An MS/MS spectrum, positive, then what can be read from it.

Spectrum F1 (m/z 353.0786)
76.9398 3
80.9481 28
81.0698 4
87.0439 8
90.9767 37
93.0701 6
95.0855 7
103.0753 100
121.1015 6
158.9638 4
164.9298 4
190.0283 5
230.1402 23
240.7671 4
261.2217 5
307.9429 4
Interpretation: Likely Diethylene glycol dibenzoate, O=C(OCCOCCOC(=O)c1ccccc1)c1ccccc1 (C18H18O5, [M+K]+). Another ion of the same compound would help confirm this. Estimated probability 0.73. RT 125 s.
Fragment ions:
- 87.0439: C4H7O2+
- 93.0701: C7H9+
- 95.0855: C7H11+
- 103.0753: C5H11O2+
- 121.1015: C9H13+

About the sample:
Acquired on: Q Exactive
Study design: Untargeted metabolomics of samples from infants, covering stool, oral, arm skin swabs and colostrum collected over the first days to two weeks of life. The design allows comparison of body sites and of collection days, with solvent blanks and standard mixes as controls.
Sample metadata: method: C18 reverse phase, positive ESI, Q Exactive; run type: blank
Tags: SEED, untargeted metabolomics, fecal
Repository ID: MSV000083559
